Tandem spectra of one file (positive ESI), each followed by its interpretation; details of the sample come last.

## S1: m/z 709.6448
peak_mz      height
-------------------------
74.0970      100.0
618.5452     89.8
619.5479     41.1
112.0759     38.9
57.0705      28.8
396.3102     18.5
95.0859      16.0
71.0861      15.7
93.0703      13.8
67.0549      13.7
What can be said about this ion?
Low-mass fragments fit 112.0759 C6H10NO+, 95.0859 C7H11+, 93.0703 C7H9+, 74.0970 C4H12N+. Formula: undetermined. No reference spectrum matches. Eluted at 13.5 min.

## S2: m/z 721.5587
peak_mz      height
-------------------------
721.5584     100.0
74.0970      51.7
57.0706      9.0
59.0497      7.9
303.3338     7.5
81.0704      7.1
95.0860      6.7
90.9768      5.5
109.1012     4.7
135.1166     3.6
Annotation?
Low-mass fragments fit 109.1012 C8H13+, 95.0860 C7H11+, 81.0704 C6H9+, 59.0497 C3H7O+. Formula: undetermined. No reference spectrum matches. Eluted at 13.0 min.

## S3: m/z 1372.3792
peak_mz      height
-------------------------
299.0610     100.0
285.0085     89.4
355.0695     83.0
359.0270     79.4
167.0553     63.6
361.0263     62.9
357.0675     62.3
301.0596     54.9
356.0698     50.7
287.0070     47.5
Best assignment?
Formula: undetermined. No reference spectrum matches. Eluted at 13.1 min.

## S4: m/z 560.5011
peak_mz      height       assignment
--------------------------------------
560.5008     100.0        C34H67NNaO3+ (precursor)
57.0706      15.6         C4H9+
74.0971      14.3         C4H12N+
95.0859      6.2          C7H11+
278.2845     4.4          C19H36N+
81.0704      4.1          C6H9+
303.3394     3.7
83.0860      3.6          C6H11+
69.0704      3.4          C5H9+
109.1013     3.2          C8H13+
Best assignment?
Likely the lipid Cer 34:1;O2 (C34H67NO3, [M+Na]+). Another ion of the same compound would help confirm this. Eluted at 13.4 min.

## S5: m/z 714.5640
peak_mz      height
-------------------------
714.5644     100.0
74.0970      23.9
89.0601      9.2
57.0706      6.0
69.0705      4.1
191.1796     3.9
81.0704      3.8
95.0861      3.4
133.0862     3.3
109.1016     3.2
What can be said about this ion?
Low-mass fragments fit 109.1016 C8H13+, 95.0861 C7H11+, 89.0601 C4H9O2+, 81.0704 C6H9+, 74.0970 C4H12N+. Possible markers: 89.0601 (polyethylene glycol unit). Formula: undetermined. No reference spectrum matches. Eluted at 13.2 min.

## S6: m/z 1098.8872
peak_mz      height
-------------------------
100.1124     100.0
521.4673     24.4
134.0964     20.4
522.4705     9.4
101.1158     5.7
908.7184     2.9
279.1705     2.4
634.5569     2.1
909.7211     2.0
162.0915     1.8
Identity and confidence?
Low-mass fragments fit 134.0964 C9H12N+, 100.1124 C6H14N+. Formula: undetermined. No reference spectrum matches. Eluted at 13.5 min.

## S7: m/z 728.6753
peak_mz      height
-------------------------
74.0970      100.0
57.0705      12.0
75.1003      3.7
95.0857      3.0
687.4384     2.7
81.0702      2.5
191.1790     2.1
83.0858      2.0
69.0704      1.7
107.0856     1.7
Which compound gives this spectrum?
Low-mass fragments fit 74.0970 C4H12N+. Candidate ion formulas, none certain: C44H90NO6+, score 0.72. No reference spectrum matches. Eluted at 13.2 min.

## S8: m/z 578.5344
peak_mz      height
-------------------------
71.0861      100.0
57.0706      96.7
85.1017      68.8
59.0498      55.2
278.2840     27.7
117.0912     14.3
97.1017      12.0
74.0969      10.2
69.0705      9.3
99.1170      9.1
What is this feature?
Low-mass fragments fit 117.0912 C6H13O2+, 99.1170 C7H15+, 97.1017 C7H13+, 85.1017 C6H13+, 74.0969 C4H12N+. Formula: undetermined. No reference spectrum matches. Eluted at 13.1 min.

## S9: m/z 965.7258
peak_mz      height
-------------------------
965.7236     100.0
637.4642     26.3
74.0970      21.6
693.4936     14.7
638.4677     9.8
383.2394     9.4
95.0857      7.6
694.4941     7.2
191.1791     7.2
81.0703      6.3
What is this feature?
Low-mass fragments fit 95.0857 C7H11+, 81.0703 C6H9+, 74.0970 C4H12N+. Formula: undetermined. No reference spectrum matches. Eluted at 12.9 min.

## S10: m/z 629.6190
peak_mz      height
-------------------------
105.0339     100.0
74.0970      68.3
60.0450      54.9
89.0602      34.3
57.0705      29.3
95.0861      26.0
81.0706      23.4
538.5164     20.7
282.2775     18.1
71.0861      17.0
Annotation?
Low-mass fragments fit 95.0861 C7H11+, 89.0602 C4H9O2+. Possible markers: 89.0602 (polyethylene glycol unit). Formula: undetermined. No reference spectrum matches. Eluted at 12.9 min.

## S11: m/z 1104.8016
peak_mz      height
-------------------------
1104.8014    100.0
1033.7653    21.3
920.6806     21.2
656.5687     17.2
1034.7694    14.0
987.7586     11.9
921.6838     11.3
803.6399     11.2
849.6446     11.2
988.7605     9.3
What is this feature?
Formula: undetermined. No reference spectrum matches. Eluted at 13.3 min.

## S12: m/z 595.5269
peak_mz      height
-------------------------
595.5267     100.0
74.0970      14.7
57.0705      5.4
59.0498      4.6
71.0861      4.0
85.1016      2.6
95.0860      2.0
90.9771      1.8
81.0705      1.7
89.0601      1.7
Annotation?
Low-mass fragments fit 95.0860 C7H11+, 89.0601 C4H9O2+, 85.1016 C6H13+, 81.0705 C6H9+. Formula: undetermined. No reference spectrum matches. Eluted at 13.4 min.

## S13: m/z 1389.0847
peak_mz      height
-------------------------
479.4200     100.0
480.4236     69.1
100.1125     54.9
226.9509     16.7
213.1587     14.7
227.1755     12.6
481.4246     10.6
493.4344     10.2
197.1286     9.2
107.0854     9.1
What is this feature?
Low-mass fragments fit 107.0854 C8H11+, 100.1125 C6H14N+. Formula: undetermined. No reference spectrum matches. Eluted at 12.9 min.

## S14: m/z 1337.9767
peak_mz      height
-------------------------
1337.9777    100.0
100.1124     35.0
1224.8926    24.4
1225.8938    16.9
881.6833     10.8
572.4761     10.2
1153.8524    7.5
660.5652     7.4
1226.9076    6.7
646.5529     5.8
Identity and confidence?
Low-mass fragments fit 100.1124 C6H14N+. Formula: undetermined. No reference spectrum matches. Eluted at 12.9 min.

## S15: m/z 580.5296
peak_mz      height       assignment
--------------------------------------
278.2841     100.0        C19H36N+
74.0970      37.2         C4H12N+
279.2879     21.5
81.0704      17.7         C6H9+
95.0859      16.7         C7H11+
296.2945     15.8         C19H38NO+
60.0451      15.0         C2H6NO+
69.0704      13.9         C5H9+
266.2838     13.1         C18H36N+
67.0549      12.6         C5H7+
Which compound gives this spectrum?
A weak lead: Cer 36:2;O3, C36H69NO4, [M+H]+. Eluted at 12.9 min.

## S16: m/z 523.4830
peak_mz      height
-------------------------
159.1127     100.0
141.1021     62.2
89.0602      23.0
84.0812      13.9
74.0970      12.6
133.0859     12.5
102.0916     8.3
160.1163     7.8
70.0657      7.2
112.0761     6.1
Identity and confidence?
Low-mass fragments fit 141.1021 C7H13N2O+, 112.0761 C6H10NO+, 102.0916 C5H12NO+, 89.0602 C4H9O2+, 84.0812 C5H10N+, 74.0970 C4H12N+. Possible markers: 89.0602 (polyethylene glycol unit). Formula: undetermined. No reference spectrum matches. Eluted at 13.3 min.

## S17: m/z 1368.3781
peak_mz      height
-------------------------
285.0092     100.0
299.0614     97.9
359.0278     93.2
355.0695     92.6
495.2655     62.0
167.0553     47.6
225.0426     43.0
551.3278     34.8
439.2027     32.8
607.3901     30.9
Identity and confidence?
Reads as siloxane background ion. Eluted at 13.1 min.

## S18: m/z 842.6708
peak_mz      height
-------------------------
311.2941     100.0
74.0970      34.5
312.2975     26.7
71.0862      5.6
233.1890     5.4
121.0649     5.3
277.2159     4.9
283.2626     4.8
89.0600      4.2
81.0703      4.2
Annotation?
Low-mass fragments fit 121.0649 C8H9O+, 74.0970 C4H12N+. Formula: undetermined. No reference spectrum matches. Eluted at 13.3 min.

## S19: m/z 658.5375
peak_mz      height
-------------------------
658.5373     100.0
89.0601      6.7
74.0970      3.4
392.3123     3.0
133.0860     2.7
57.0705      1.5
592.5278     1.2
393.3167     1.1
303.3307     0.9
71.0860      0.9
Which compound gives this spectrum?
Low-mass fragments fit 89.0601 C4H9O2+, 74.0970 C4H12N+, 71.0860 C5H11+. Possible markers: 89.0601 (polyethylene glycol unit). Formula: undetermined. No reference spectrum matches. Eluted at 13.4 min.

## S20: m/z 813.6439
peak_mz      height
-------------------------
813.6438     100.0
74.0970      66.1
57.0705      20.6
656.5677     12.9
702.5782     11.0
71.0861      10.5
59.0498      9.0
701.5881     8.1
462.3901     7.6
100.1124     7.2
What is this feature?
Low-mass fragments fit 100.1124 C6H14N+, 74.0970 C4H12N+, 71.0861 C5H11+. Formula: undetermined. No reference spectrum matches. Eluted at 13.0 min.

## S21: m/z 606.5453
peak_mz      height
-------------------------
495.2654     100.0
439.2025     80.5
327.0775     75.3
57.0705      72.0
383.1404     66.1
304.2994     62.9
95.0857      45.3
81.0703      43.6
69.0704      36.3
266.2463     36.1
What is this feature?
Low-mass fragments fit 95.0857 C7H11+, 81.0703 C6H9+, 69.0704 C5H9+. Formula: undetermined. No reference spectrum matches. Eluted at 13.4 min.

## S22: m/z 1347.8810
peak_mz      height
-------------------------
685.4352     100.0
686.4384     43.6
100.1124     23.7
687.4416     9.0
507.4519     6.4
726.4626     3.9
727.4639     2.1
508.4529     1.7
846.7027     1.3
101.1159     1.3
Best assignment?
Ion formula C84H126NaO8P2+; adduct and structure open. Another ion of the same compound would help confirm this. Some main peaks are unassigned, so the spectrum may be mixed. Eluted at 13.2 min.

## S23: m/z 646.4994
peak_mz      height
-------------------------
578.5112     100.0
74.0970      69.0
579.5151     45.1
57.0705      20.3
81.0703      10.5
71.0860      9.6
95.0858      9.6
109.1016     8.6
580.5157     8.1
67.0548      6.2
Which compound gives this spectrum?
Low-mass fragments fit 109.1016 C8H13+, 95.0858 C7H11+, 81.0703 C6H9+, 71.0860 C5H11+. Formula: undetermined. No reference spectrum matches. Eluted at 12.9 min.

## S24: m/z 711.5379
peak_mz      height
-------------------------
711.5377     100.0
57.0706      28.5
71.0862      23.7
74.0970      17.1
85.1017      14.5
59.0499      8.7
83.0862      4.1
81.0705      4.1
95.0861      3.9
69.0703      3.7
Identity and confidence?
Low-mass fragments fit 85.1017 C6H13+, 69.0703 C5H9+. Formula: undetermined. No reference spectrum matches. Eluted at 12.9 min.

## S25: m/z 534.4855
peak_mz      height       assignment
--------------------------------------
534.4847     100.0        C32H65NNaO3+ (precursor)
264.2682     69.3         C18H34N+
74.0970      29.1         C4H12N+
129.9875     20.6
252.2680     15.3         C17H34N+
303.3422     13.5
57.0704      12.5         C4H9+
95.0856      11.2         C7H11+
282.2792     10.8         C18H36NO+
81.0701      9.8          C6H9+
Identity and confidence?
Likely the lipid Cer 32:0;O2 (C32H65NO3, [M+Na]+). Another ion of the same compound would help confirm this. Eluted at 12.9 min.

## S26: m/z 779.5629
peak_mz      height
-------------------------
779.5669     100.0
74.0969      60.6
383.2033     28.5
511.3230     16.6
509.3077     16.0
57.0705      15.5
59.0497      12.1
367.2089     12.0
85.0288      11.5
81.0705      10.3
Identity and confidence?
Low-mass fragments fit 85.0288 C4H5O2+, 74.0969 C4H12N+. Formula: undetermined. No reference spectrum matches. Eluted at 13.3 min.

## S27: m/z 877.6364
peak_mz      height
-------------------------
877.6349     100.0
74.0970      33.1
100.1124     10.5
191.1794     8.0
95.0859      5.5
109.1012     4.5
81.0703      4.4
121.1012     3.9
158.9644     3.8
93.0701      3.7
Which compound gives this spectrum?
Low-mass fragments fit 109.1012 C8H13+, 100.1124 C6H14N+, 95.0859 C7H11+, 93.0701 C7H9+, 81.0703 C6H9+, 74.0970 C4H12N+. Formula: undetermined. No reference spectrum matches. Eluted at 12.9 min.

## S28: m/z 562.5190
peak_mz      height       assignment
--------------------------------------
278.2839     100.0        C19H36N+
279.2874     23.9
81.0704      16.4         C6H9+
95.0859      16.1         C7H11+
296.2946     16.0         C19H38NO+
67.0548      12.8         C5H7+
69.0705      12.6         C5H9+
266.2838     11.6         C18H36N+
264.2681     10.8         C18H34N+
82.0656      10.8         C5H8N+
Which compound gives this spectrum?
Likely the lipid Cer 36:3;O2 (C36H67NO3, [M+H]+). Eluted at 12.9 min.

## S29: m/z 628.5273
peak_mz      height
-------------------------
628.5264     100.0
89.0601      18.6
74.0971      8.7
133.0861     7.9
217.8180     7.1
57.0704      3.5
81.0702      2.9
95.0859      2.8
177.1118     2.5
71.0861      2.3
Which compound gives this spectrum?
Low-mass fragments fit 95.0859 C7H11+, 89.0601 C4H9O2+, 81.0702 C6H9+, 71.0861 C5H11+. Possible markers: 89.0601 (polyethylene glycol unit). Formula: undetermined. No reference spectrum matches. Eluted at 13.4 min.

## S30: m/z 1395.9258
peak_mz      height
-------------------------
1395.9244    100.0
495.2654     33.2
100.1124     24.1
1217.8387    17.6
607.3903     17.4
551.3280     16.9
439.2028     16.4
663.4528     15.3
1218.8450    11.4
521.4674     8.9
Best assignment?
Low-mass fragments fit 100.1124 C6H14N+. Formula: undetermined. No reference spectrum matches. Eluted at 13.2 min.

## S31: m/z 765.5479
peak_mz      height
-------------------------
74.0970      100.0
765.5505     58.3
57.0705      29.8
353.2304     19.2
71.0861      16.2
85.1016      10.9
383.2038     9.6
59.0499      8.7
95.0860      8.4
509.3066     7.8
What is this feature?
Low-mass fragments fit 95.0860 C7H11+, 85.1016 C6H13+. Formula: undetermined. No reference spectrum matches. Eluted at 13.2 min.

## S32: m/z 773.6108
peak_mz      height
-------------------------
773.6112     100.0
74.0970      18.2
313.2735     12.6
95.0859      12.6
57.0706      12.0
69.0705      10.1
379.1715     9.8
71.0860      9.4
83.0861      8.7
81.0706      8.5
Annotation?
Low-mass fragments fit 95.0859 C7H11+, 71.0860 C5H11+. Formula: undetermined. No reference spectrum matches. Eluted at 13.5 min.

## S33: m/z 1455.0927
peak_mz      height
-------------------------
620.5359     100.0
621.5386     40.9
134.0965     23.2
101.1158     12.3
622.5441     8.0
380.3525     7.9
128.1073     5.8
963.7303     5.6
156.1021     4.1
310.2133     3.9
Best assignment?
Low-mass fragments fit 134.0965 C9H12N+, 128.1073 C7H14NO+. Formula: undetermined. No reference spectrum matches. Eluted at 12.9 min.

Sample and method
Source given for the study: environmental samples
MS platform: Q Exactive HF
Preparation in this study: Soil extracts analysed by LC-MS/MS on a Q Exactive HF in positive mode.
This injection: setting: forest; material: forest soil; method: positive mode LC-MS/MS, Q Exactive HF
Dataset: Tuebingen Forest Soil Meta-Metabolome
Tags: Soil, Meta-Metabolome
Repository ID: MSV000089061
